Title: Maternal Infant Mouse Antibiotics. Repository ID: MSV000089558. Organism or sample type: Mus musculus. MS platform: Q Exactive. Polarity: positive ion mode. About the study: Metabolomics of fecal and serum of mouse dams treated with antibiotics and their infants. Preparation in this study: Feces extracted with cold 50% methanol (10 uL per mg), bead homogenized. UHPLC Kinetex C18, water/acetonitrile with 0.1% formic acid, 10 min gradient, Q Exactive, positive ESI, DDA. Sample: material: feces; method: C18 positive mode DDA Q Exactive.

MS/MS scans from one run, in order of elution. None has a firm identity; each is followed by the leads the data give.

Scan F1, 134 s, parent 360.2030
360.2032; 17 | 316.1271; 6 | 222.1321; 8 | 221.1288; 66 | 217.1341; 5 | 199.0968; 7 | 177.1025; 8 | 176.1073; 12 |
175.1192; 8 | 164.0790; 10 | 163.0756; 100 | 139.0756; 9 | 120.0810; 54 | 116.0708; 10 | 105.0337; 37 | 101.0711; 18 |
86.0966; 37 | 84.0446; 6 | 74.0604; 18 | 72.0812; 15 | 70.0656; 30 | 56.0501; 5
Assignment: A weak lead: CAR 10:2;O3, C17H29NO7, [M+H]+. A better scan would help confirm this. Estimated probability 0.71.

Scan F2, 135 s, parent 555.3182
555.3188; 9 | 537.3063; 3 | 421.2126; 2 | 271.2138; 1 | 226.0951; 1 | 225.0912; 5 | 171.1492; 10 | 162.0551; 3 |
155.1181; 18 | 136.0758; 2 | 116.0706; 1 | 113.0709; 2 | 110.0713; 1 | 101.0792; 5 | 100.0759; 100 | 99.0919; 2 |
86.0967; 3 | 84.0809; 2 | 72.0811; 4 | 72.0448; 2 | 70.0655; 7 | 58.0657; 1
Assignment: C30H43N4O6+; most likely C30H42N4O6 as [M+H]+. No structure assigned. A better scan would help confirm this. Estimated probability 0.82.

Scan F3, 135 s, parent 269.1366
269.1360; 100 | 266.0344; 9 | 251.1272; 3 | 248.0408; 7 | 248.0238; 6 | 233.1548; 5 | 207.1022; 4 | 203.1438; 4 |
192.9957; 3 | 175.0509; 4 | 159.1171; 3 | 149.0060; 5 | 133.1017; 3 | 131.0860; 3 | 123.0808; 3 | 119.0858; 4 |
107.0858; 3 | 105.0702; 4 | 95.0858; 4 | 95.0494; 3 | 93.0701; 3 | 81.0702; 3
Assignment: Precursor loses H2O to 251.1272. By mass alone: 119.0858 C9H11+, 105.0702 C8H9+, 95.0858 C7H11+.

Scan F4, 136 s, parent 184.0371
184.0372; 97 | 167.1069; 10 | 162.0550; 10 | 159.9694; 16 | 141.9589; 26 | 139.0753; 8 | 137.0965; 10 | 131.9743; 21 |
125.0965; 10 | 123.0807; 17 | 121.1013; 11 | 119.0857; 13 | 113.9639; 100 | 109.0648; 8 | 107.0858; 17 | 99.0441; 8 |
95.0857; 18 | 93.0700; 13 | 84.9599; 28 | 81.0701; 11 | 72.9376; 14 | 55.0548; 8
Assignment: Reads as inorganic or metal-containing ion. Estimated probability 0.80.

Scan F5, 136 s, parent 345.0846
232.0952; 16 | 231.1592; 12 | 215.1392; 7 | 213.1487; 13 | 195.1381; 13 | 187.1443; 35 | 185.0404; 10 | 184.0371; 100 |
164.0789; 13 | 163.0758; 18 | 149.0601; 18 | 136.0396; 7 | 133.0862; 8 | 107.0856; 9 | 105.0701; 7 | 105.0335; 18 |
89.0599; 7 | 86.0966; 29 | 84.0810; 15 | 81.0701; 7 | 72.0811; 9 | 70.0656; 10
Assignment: By mass alone: 86.0966 C5H12N+, 84.0810 C5H10N+, 70.0656 C4H8N+.

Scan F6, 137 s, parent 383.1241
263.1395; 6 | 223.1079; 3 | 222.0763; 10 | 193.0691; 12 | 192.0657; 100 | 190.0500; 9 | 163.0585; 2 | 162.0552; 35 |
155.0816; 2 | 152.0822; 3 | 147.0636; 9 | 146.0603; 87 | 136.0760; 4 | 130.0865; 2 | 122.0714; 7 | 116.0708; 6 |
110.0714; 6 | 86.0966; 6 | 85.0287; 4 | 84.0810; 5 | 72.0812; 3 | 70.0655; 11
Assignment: C20H19N2O6+; most likely C10H9NO3 as [2M+H]+. No structure assigned. Another ion of the same compound would help confirm this. Estimated probability 0.76.

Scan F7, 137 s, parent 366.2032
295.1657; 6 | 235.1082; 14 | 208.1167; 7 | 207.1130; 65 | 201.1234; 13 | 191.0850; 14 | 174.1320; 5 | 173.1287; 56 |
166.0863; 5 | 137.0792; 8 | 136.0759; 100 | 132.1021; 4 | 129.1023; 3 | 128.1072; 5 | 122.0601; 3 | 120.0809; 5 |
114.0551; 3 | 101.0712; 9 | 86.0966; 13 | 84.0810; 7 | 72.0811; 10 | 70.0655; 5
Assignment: C18H28N3O5+; most likely C18H27N3O5 as [M+H]+. No structure assigned. Estimated probability 0.98.
Chance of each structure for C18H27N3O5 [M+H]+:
Ala-Tyr-Leu, CC(C)CC(NC(=O)C(Cc1ccc(O)cc1)NC(=O)C(C)N)C(=O)O (0.05)
Ala-Tyr-Ile, CCC(C)C(NC(=O)C(Cc1ccc(O)cc1)NC(=O)C(C)N)C(=O)O (0.04)
Tyr-Ala-Leu, CC(C)CC(NC(=O)C(C)NC(=O)C(N)Cc1ccc(O)cc1)C(=O)O (0.04)
other (0.87)

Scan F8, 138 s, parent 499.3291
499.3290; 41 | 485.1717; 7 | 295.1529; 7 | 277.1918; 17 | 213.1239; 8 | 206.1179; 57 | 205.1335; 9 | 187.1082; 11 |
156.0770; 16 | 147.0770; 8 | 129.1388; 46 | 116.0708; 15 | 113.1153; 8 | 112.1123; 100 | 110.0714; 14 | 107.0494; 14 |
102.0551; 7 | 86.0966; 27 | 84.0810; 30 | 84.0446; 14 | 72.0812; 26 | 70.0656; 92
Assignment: Tentative composition C28H43N4O4+. Estimated probability 0.59.
Chance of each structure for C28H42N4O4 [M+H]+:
O=C(CCc1ccccc1O)NCCCNCCCCNCCCNC(=O)CCc1ccccc1O (0.11)
NCCCN(CCCCN(CCCN)C(=O)CCc1ccc(O)cc1)C(=O)CCc1ccc(O)cc1 (in silico) (0.05)
NCCCNCCCCN(CCCNC(=O)CCc1ccc(O)cc1)C(=O)CCc1ccc(O)cc1 (in silico) (0.03)
other (0.81)

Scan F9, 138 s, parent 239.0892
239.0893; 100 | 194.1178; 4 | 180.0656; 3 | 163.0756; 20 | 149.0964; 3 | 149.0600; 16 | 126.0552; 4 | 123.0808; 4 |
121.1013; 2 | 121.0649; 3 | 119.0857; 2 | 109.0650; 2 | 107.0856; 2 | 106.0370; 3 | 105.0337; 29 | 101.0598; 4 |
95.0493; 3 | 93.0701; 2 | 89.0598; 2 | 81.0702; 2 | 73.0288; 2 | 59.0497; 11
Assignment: C10H16NaO5+; most likely C10H16O5 as [M+Na]+. No structure assigned. Another ion of the same compound would help confirm this. Estimated probability 0.82.

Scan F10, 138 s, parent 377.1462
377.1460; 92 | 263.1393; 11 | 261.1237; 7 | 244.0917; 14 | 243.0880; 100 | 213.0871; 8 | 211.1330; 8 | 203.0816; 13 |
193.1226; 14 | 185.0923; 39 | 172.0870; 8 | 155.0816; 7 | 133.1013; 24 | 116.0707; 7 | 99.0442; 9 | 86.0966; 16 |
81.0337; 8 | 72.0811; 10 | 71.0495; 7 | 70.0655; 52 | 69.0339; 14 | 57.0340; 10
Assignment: Assigned ions: 243.0880 C12H11N4O2+, 70.0655 C4H8N+. Tentatively Riboflavin, Cc1cc2nc3c(=O)[nH]c(=O)nc-3n(CC(O)C(O)C(O)CO)c2cc1C (C17H20N4O6, [M+H]+). Estimated probability 0.52.
Chance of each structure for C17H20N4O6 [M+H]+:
Riboflavin, Cc1cc2nc3c(=O)[nH]c(=O)nc-3n(CC(O)C(O)C(O)CO)c2cc1C (0.52)
Cc1cc2nc3[nH]c(=O)n(CC(O)C(O)C(O)CO)c(=O)c3nc2cc1C (0.11)
Cc1cccc2c1nc1c(=O)n(C)c(=O)nc-1n2CC(O)C(O)C(O)CO (0.07)
Cc1cc2nc(-c3nnco3)c(=O)n(CC(O)C(O)C(O)CO)c2cc1C (0.06)
Cc1ccc2c(nc3c(=O)[nH]c(=O)nc-3n2CC(O)C(O)C(O)CO)c1C (0.05)
other (0.19)

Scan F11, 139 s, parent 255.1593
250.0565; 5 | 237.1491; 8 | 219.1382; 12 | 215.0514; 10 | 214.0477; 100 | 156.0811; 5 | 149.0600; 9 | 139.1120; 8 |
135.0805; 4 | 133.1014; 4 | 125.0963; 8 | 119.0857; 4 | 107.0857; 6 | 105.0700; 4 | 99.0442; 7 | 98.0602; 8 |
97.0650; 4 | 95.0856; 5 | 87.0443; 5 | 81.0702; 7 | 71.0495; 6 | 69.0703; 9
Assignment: Precursor loses 2 H2O to 219.1382. Peaks explained: 237.1491 C14H21O3+, 219.1382 C14H19O2+, 125.0963 C8H13O+, 69.0703 C5H9+. C14H23O4+; most likely C14H22O4 as [M+H]+. No structure assigned. Much of the strong signal is not assigned to this ion.

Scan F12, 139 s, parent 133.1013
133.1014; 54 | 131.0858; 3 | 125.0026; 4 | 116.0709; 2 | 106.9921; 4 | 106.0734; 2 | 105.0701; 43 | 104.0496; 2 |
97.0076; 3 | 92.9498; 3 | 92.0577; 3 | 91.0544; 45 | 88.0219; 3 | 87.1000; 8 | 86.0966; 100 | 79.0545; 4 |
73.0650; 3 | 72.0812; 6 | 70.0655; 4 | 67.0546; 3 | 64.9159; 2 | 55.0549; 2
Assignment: Precursor loses C2H4 to 105.0701, C3H6 to 91.0544. By mass alone: 105.0701 C8H9+, 91.0544 C7H7+.

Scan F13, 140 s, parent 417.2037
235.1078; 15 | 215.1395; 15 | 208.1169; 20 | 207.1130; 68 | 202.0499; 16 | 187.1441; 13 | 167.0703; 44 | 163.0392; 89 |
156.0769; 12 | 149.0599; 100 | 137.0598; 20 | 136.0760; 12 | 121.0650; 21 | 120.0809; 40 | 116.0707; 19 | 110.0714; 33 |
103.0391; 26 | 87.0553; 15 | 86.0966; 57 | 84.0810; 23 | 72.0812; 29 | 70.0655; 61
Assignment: By mass alone: 120.0809 C8H10N+, 86.0966 C5H12N+, 70.0655 C4H8N+. Tentative formulas, best first: C22H29N2O6+, score 0.08.

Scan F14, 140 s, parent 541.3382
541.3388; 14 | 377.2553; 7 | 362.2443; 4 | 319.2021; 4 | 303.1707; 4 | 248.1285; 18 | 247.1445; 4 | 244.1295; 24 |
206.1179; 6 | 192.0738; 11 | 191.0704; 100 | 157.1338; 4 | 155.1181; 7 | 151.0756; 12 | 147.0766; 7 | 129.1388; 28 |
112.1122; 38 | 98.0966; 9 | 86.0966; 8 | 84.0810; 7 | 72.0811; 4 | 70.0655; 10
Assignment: Assigned ions: 248.1285 C14H18NO3+, 244.1295 C10H18N3O4+, 191.0704 C11H11O3+, 151.0756 C9H11O2+, 129.1388 C7H17N2+, 112.1122 C7H14N+. C30H45N4O5+; most likely C30H44N4O5 as [M+H]+. No structure assigned. Estimated probability 0.89.

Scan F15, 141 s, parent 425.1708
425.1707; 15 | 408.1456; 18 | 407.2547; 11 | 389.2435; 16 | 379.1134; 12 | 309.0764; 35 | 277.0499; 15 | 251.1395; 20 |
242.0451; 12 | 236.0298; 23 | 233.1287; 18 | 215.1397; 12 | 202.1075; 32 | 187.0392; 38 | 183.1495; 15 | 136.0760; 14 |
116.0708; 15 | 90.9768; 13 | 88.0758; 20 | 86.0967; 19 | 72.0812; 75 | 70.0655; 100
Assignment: Precursor loses NH3 to 408.1456. By mass alone: 88.0758 C4H10NO+, 72.0812 C4H10N+, 70.0655 C4H8N+. Tentative formulas, best first: C23H25N2O6+, score 0.69; C15H29N4O8S+, score 0.30. The first would be C23H24N2O6 as [M+H]+.

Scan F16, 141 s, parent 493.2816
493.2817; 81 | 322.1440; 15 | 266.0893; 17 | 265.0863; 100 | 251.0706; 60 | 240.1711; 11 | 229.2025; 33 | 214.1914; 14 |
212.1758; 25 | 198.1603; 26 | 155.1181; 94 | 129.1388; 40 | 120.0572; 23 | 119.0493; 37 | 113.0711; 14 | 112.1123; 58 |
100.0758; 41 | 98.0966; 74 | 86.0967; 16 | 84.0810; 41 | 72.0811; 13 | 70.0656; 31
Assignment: [M+H]+ of C28H36N4O4; a weak lead is O=C1C2c3cc(ccc3OC2c2ccc(O)cc2)C2CC(O)=NCCCN1CCCCNCCCN2 or something close to it. Estimated probability 0.51.
Chance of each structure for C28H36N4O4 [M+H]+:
O=C1C2c3cc(ccc3OC2c2ccc(O)cc2)C2CC(O)=NCCCN1CCCCNCCCN2 (0.35)
O=C1CC2NCCCNCCCCN(CCCN1)C(=O)C=Cc1ccc(O)c(c1)Oc1ccc2cc1 (0.12)
O=C1CC2NCCCNCCCCN(CCCN1)C(=O)C1c3c(cccc32)OC1c1ccc(O)cc1 (0.11)
O=C1CC2NCCCCNCCCN(CCCN1)C(=O)C1c3cc2ccc3OC1c1ccc(O)cc1 (0.06)
other (0.36)

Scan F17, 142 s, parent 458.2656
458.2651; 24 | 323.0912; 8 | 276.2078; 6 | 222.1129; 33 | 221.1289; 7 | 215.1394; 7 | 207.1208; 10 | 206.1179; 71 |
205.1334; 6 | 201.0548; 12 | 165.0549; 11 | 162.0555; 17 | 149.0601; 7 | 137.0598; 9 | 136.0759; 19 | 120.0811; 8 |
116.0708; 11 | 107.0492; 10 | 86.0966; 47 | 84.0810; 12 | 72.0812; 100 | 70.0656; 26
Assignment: C25H36N3O5+; most likely C25H35N3O5 as [M+H]+. No structure assigned. Class: Phenols. Estimated probability 0.89.

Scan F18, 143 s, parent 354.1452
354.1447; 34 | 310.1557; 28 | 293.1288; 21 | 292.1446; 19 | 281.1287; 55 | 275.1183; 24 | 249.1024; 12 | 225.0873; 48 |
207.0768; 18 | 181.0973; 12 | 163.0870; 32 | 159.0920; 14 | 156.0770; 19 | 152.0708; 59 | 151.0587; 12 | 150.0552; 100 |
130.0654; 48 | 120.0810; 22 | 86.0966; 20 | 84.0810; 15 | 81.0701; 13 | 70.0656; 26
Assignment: Precursor loses CO2 to 310.1557. Peaks explained: 281.1287 C17H17N2O2+, 152.0708 C8H10NO2+, 150.0552 C8H8NO2+. Tentatively Cc1ncc(CO)c(C2NC(C(=O)O)Cc3c2[nH]c2ccccc32)c1O (C19H19N3O4, [M+H]+). Estimated probability 0.51.
Chance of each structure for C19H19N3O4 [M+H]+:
Cc1ncc(CO)c(C2NC(C(=O)O)Cc3c2[nH]c2ccccc32)c1O (0.51)
other (0.49)

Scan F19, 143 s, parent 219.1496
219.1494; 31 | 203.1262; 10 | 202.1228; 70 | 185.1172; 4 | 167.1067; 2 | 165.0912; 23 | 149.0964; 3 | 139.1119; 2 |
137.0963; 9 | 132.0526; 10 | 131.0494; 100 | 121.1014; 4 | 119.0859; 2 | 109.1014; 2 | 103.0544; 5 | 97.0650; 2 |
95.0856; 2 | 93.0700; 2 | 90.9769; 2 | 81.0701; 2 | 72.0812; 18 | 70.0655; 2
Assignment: Precursor loses NH3 to 202.1228. Tentatively Cinnamoyl putrescin, NCCCCNC(=O)C=Cc1ccccc1 (C13H18N2O, [M+H]+). Estimated probability 0.64.
Chance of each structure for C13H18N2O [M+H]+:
Cinnamoyl putrescin, NCCCCNC(=O)C=Cc1ccccc1 (0.64)
other (0.36)

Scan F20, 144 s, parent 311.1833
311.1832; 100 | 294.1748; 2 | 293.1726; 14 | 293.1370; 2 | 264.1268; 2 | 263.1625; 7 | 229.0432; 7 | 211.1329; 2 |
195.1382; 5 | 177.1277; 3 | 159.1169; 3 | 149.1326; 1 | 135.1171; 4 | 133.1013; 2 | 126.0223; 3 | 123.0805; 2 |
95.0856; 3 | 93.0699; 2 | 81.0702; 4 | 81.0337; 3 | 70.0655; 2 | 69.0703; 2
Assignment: Precursor loses H2O to 293.1726. By mass alone: 135.1171 C10H15+, 81.0702 C6H9+, 81.0337 C5H5O+.

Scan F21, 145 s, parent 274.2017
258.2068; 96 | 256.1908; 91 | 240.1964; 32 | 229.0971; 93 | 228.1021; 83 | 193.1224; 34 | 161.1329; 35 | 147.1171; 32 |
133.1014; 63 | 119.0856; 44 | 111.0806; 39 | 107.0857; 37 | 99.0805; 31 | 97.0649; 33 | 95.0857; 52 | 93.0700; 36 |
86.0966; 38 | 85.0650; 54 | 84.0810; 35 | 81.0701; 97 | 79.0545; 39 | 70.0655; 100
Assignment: Precursor loses H2O to 256.1908. Tentative composition C14H28NO4+. Estimated probability 0.70.

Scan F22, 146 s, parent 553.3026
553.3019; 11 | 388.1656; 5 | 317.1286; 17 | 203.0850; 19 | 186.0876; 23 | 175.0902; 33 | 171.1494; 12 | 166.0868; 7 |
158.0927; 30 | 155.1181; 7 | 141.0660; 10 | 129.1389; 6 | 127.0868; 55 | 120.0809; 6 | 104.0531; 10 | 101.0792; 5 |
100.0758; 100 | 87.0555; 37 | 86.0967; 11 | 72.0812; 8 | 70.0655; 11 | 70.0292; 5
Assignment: Main product ions: 127.0868 C6H11N2O+, 100.0758 C5H10NO+. Tentative composition C30H41N4O6+. Estimated probability 0.50.
